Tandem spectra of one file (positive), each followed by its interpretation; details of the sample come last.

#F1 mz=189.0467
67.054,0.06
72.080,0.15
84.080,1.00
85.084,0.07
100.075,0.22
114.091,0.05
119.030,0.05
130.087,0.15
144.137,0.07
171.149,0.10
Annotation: Unassigned. Eluted at 0.2 min.

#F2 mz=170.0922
68.050,0.06 C4H6N+
81.044,0.09 C4H5N2+ (C3H7NO2 lost)
83.062,0.20
95.061,0.55 C5H7N2+ (C2H5NO2 lost)
96.068,1.00
97.074,0.23
100.075,0.04 C5H10NO+ (C2H2N2O lost)
109.075,0.26 C6H9N2+ (CH3NO2 lost)
110.077,0.04
119.030,0.03
124.087,0.82 C6H10N3+ (CH2O2 lost)
125.072,0.10
126.103,0.04
153.065,0.06 C7H9N2O2+ (NH3 lost)
170.094,0.08
Annotation: [M+H]+ of C7H11N3O2; best candidate, uncertain: 3-methylhistidine, Cn1cncc1CC(N)C(=O)O. Class: Carboxylic acids and derivatives. Eluted at 0.2 min.
Possible structures for C7H11N3O2 [M+H]+ (probability): 3-methylhistidine, Cn1cncc1CC(N)C(=O)O 0.58; 1-Methyl-L-histidine, Cn1cnc(CC(N)C(=O)O)c1 0.19; other 0.23

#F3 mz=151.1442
58.066,0.18
59.074,0.04
76.076,1.00 C3H10NO+ (C3H9NO lost)
77.078,0.04
80.050,0.01
96.044,0.02
107.074,0.02
108.045,0.02
108.082,0.01
109.051,0.03
110.058,0.01
120.046,0.02
122.059,0.04
124.077,0.02
126.054,0.02
134.059,0.01
137.082,0.02
Annotation: Ion formula probably C6H19N2O2+. The call may need more than this one scan. Eluted at 0.3 min.

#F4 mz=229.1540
70.065,0.18 C4H8N+
71.068,0.01
84.081,0.02
96.043,0.01
96.080,0.07 C6H10N+
97.086,0.01
98.060,0.01
98.096,0.04
99.104,0.04
114.063,0.15
114.091,0.09 C6H12NO+
116.070,0.02
116.106,0.17 C6H14NO+
118.085,0.01
124.075,0.05 C7H10NO+
126.091,0.02
142.085,1.00 C7H12NO2+ (C4H9NO lost)
143.089,0.07
170.081,0.03
229.154,0.79 C11H21N2O3+ (precursor)
Annotation: [M]+ of C11H21N2O3; best candidate, uncertain: Tmap, CC(C(=O)N1CCCC1C(=O)[O-])[N+](C)(C)C. Eluted at 0.3 min.
Possible structures (probability): Tmap, CC(C(=O)N1CCCC1C(=O)[O-])[N+](C)(C)C as [M]+ 0.65; C[N+](C)(C)CCC(=O)N1CCCC1C(=O)O as [M]+ (in silico) 0.03; other 0.32

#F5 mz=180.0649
77.039,0.27 C6H5+ phenyl
78.042,0.02
91.055,0.02
95.048,0.17 C6H7O+ (C3H3NO2 lost)
96.050,0.03
105.033,1.00 C7H5O+ benzoyl
106.037,0.10
108.044,0.04 C6H6NO+ (C3H4O2 lost)
109.052,0.02
110.034,0.01
117.056,0.01
120.082,0.02
121.074,0.02
122.060,0.03
123.067,0.02
124.049,0.10
133.052,0.02
133.076,0.02
134.060,0.02
136.075,0.13 C8H10NO+ (CO2 lost)
137.080,0.01
138.064,0.01
161.109,0.01
162.092,0.03
164.070,0.03
167.042,0.02
178.086,0.02
178.123,0.02
Annotation: [M+H]+ of C9H9NO3, probably Hippuric acid, O=C(O)CNC(=O)c1ccccc1. Class: Benzene and substituted derivatives. Eluted at 0.4 min.
Possible structures for C9H9NO3 [M+H]+ (probability): Hippuric acid, O=C(O)CNC(=O)c1ccccc1 0.77; other 0.23

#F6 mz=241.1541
70.065,0.01
77.039,0.06 C6H5+
83.050,0.01
84.080,0.05 C5H10N+
85.028,0.01
95.048,0.03
98.096,0.03
105.033,0.76 C7H5O+
106.036,0.07
110.035,0.03
122.059,0.02
124.076,0.01
126.029,0.01
128.045,0.02
128.105,0.07
135.092,0.01
144.102,0.04 C7H14NO2+ (C5H7NO lost)
155.056,0.02
168.100,0.02
178.086,0.01
180.066,0.02
181.069,0.02
183.050,0.03
193.108,0.01
196.097,0.11 C10H14NO3+ (C2H7N lost)
197.098,0.01
213.156,0.02
241.155,1.00 C12H21N2O3+ (precursor)
Annotation: Ion formula probably C12H21N2O3+. Class: Benzene and substituted derivatives. Eluted at 0.4 min.

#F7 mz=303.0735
81.034,0.03
83.051,0.02
85.028,0.06 C4H5O2+
100.074,0.02
113.022,0.02
113.059,0.11 C6H9O2+
114.064,0.11
116.069,0.03
118.085,0.02
122.069,0.03
126.053,0.19
127.038,1.00 C6H7O3+
127.084,0.03
128.042,0.09
128.076,0.02
129.053,0.12
130.048,0.03
137.060,0.02
141.017,0.03
142.085,0.02
145.063,0.02
171.075,0.02
173.041,0.10
180.069,0.02
190.083,0.02
191.083,0.02
229.155,0.14
230.158,0.02
Annotation: [M+K]+ of C13H16N2O4, probably Phenylacetylglutamine, NC(=O)CCC(NC(=O)Cc1ccccc1)C(=O)O. Class: Carboxylic acids and derivatives. This ion alone may not settle the call. Eluted at 0.5 min.

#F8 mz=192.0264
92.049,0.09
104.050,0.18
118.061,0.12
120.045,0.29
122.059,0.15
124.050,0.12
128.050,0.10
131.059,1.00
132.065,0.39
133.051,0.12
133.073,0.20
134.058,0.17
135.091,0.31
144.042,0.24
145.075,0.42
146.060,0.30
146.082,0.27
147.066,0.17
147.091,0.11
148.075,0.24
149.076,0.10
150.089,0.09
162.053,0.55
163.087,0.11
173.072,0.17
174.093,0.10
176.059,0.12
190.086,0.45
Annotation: Low-mass fragments fit 92.049 C6H6N+. Eluted at 0.5 min.

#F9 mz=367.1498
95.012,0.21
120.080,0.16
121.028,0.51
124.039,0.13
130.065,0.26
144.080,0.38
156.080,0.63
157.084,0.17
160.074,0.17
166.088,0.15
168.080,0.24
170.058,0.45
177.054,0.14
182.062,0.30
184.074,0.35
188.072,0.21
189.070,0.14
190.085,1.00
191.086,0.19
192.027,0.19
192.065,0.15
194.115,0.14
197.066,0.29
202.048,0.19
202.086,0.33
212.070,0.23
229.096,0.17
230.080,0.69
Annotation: Low-mass fragments fit 156.080 C11H10N+, 144.080 C10H10N+, 130.065 C9H8N+, 124.039 C6H6NO2+, 120.080 C8H10N+, 95.012 C5H3O2+. Often a marker: 130.065 (indole methylene), 120.080 (phenylalanine immonium); isomers are possible. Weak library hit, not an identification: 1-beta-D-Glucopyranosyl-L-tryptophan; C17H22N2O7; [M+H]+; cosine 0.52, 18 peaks. Eluted at 0.5 min.

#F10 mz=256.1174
81.033,0.11 C5H5O+
84.044,0.26 C4H6NO+
84.080,0.09 C5H10N+
85.028,1.00 C4H5O2+
86.031,0.05
95.012,0.26 C5H3O2+
105.033,0.04 C7H5O+
106.066,0.05
109.028,0.12 C6H5O2+
112.050,0.04
113.023,0.07 C5H5O3+
114.065,0.04
121.028,0.32 C7H5O2+
129.079,0.05
130.048,0.42 C5H8NO3+
131.056,0.05
133.085,0.05 C6H13O3+
137.061,0.05
144.101,0.19 C7H14NO2+
146.094,0.05
147.087,0.05
148.111,0.33 C10H14N+
149.115,0.08
175.122,0.15
195.111,0.05
197.047,0.11
197.064,0.11
256.120,0.11
Annotation: [M+H]+ of C12H17NO5; best candidate, uncertain: 2-furoylcarnitine, C[N+](C)(C)CC(CC(=O)[O-])OC(=O)c1ccco1. Eluted at 0.6 min.
Possible structures for C12H17NO5 [M+H]+ (probability): 2-furoylcarnitine, C[N+](C)(C)CC(CC(=O)[O-])OC(=O)c1ccco1 0.54; other 0.46

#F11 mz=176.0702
77.040,0.05
81.033,1.00 C5H5O+ (C5H5NO lost)
82.038,0.06
93.055,0.06
94.065,0.04
95.049,0.05 C6H7O+ (C4H3NO lost)
100.077,0.06
105.034,0.23 C7H5O+ (C3H5NO lost)
107.074,0.08
114.090,0.11
115.055,0.04
117.058,0.05
118.061,0.04
120.079,0.14
130.065,0.10 C9H8N+ (CH2O2 lost)
131.072,0.10
132.047,0.04
132.078,0.08
133.051,0.05
134.061,0.07
144.080,0.20
145.084,0.05
146.060,0.04 C9H8NO+ (CH2O lost)
148.109,0.04
160.072,0.04
173.083,0.04
174.090,0.59
176.067,0.06
Annotation: Ion formula probably C10H10NO2+. Eluted at 0.6 min.

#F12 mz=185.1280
70.065,0.04 C4H8N+ pyrrolinium (proline/pyrrolidine immonium)
91.055,0.02
95.058,0.01
97.029,0.01
98.059,0.65 C5H8NO+ (C4H9NO lost)
99.061,0.03
100.074,0.02
108.043,0.02
109.028,0.11
115.054,0.02
117.058,0.01
118.064,0.04 C8H8N+ (CH9NO2 lost)
123.055,0.02
124.061,0.01
125.022,0.01
125.106,0.04 C7H13N2+ (C2H4O2 lost)
126.091,1.00 C7H12NO+ (*CCCN1CCCC1=O)
127.094,0.09
138.085,0.01
142.064,0.02
143.072,0.03
143.118,0.02
146.061,0.01
166.083,0.02
170.079,0.03
185.131,0.01
Annotation: [M+H]+ of C9H16N2O2, probably N-[3-(2-oxopyrrolidin-1-yl)propyl]acetamide, CC(=O)NCCCN1CCCC1=O. Class: Pyrrolidines. Eluted at 0.7 min.
Possible structures for C9H16N2O2 [M+H]+ (probability): N-[3-(2-oxopyrrolidin-1-yl)propyl]acetamide, CC(=O)NCCCN1CCCC1=O 0.78; other 0.22

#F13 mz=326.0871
84.044,0.03
85.028,0.04 C4H5O2+
95.014,0.03
95.060,0.03
104.051,0.03
108.043,0.03
110.058,0.03
112.085,0.03
113.023,0.03
121.027,0.03
130.050,0.12 C5H8NO3+
132.044,1.00 C8H6NO+
133.048,0.08
134.059,0.17 C8H8NO+
136.073,0.05
141.020,0.04
147.075,0.04
150.054,0.05 C8H8NO2+
152.070,0.17 C8H10NO2+
152.108,0.03
153.074,0.03
153.103,0.03
168.103,0.03
181.072,0.05
196.142,0.06
233.037,0.03
244.095,0.04
261.031,0.03
Annotation: C14H16NO8+; most likely C14H15NO8 as [M+H]+. No structure assigned. Eluted at 0.8 min.
Possible structures for C14H15NO8 [M+H]+ (probability): O=C1Nc2ccccc2C1OC1OC(C(=O)O)C(O)C(O)C1O (in silico) 0.20; Dihyroxy-1H-indole glucuronide I, O=C(O)C1OC(Oc2cc3[nH]ccc3cc2O)C(O)C(O)C1O 0.04; other 0.76

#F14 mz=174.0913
81.032,0.09
91.054,0.03 C7H7+ (C4H5NO lost)
92.047,0.03
93.057,0.05 C6H7N+•
100.075,0.12
105.045,0.03
106.064,0.06 C7H8N+ (C4H4O lost)
107.073,0.13 C7H9N+•
114.088,0.04
115.053,0.05 C9H7+ (C2H5NO lost)
120.079,0.02
128.050,0.05
129.050,0.03
130.064,0.11
131.070,0.06
132.063,0.03
132.080,0.06 C9H10N+ (C2H2O lost)
133.052,0.03
134.059,0.03 C8H8NO+ (C3H4 lost)
143.076,0.03
144.080,0.33 C10H10N+ (CH2O lost)
145.083,0.04
146.061,0.04
146.095,0.07
147.089,0.03
148.111,0.06
160.095,0.03
174.091,1.00 C11H12NO+ (precursor)
Annotation: Ion formula C11H12NO+; adduct and structure open. A better scan would help confirm this. Eluted at 0.8 min.

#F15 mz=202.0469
81.069,0.02
91.054,0.12 C7H7+
105.045,0.03
115.053,0.26 C9H7+ (H2NNaO3 lost)
116.048,0.03
117.058,0.17
118.064,1.00 C8H8N+ (CHNaO3 lost)
128.049,0.02
130.065,0.19
132.080,0.32
138.036,0.03
142.064,0.26
143.073,0.47
144.045,0.02
144.079,0.34
145.075,0.07
146.060,0.87
147.065,0.02
155.059,0.07
158.082,0.02
159.090,0.11
160.074,0.04
166.032,0.02
170.061,0.20
174.091,0.02
176.065,0.02
188.069,0.09
Annotation: Ion formula probably C9H9NNaO3+. May be an in-source fragment. Eluted at 0.9 min.

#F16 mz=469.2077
84.045,0.05 C4H6NO+
91.055,0.04
101.070,0.01
129.065,0.11 C5H9N2O2+
130.049,0.85 C5H8NO3+
131.052,0.07
132.079,0.02
136.075,0.14 C8H10NO+
144.081,0.03
146.059,0.23 C9H8NO+
147.075,0.16 C5H11N2O3+
148.077,0.02
152.032,0.01
159.090,0.05
170.060,0.02
188.070,1.00 C11H10NO2+
189.073,0.11
205.097,0.12 C11H13N2O2+
206.045,0.02
219.111,0.02
247.107,0.04
248.092,0.05 C13H14NO4+
249.090,0.01
265.117,0.17 C13H17N2O4+
266.122,0.03
270.070,0.01
287.099,0.17 C10H15N4O6+
288.101,0.03
Annotation: Ion formula probably C24H29N4O6+. Class: Carboxylic acids and derivatives. Eluted at 1.0 min.

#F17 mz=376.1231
85.028,0.08 C4H5O2+
93.031,0.10
105.032,0.18 C7H5O+
111.043,0.19 C6H7O2+
113.023,0.05 C5H5O3+
114.065,1.00
115.070,0.06
121.028,0.33 C7H5O2+
137.021,0.14
137.060,0.07 C8H9O2+
138.065,0.06
138.092,0.12
139.073,0.23
165.056,0.21 C12H7N+•
175.078,0.06
180.064,0.09 C9H10NO3+
180.099,0.06
183.065,0.66 C9H11O4+
184.067,0.10
195.085,0.36 C7H15O6+
196.091,0.11
197.098,0.04
197.129,0.16
198.112,0.06 C10H16NO3+
199.092,0.06
200.069,0.29 C12H10NO2+
201.073,0.06
203.077,0.05
Annotation: Ion formula probably C15H22NO10+. Eluted at 1.2 min.

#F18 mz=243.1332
70.067,0.04
77.038,0.08 C6H5+
78.044,0.05
84.045,0.31
84.079,0.07
85.029,0.52 C4H5O2+
95.049,0.06 C6H7O+
105.033,0.85 C7H5O+
106.036,1.00
107.038,0.10
108.083,0.05
109.028,0.91 C6H5O2+
123.079,0.06 C8H11O+
125.022,0.05 C6H5O3+
129.066,0.08 C5H9N2O2+
130.050,0.48 C5H8NO3+
131.052,0.08
133.063,0.05
134.095,0.10 C9H12N+
135.043,0.07 C8H7O2+
135.091,0.05 C8H11N2+
147.085,0.07
164.077,0.05
177.098,0.08
196.068,0.05
198.051,0.05
212.072,0.05
214.083,0.04
Annotation: Ion formula probably C11H19N2O4+. Eluted at 1.3 min.

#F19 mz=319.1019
85.036,0.05
97.063,0.17
101.023,0.11 C4H5O3+
101.060,0.05 C5H9O2+
111.078,0.04
115.074,0.06 C6H11O2+
125.059,0.10 C7H9O2+
130.067,0.06
139.085,0.06
141.016,0.19
143.070,1.00 C7H11O3+
144.073,0.15
258.109,0.05
Annotation: C13H19O9+; most likely C13H18O9 as [M+H]+. No structure assigned. Eluted at 1.5 min.
Possible structures for C13H18O9 [M+H]+ (probability): CCC1OC(C)=C(OC2OC(C(=O)O)C(O)C(O)C2O)C1=O (in silico) 0.11; CC1=C(OC2OC(C(=O)O)C(O)C(O)C2O)C(=O)CC(C)O1 (in silico) 0.04; other 0.85

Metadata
Species: Homo sapiens
Mass spectrometer: maXis
Sample: material: urine; treatment: storage in freezer for 3 months
Data set: Urine Storage Study 5.16.22
Keywords: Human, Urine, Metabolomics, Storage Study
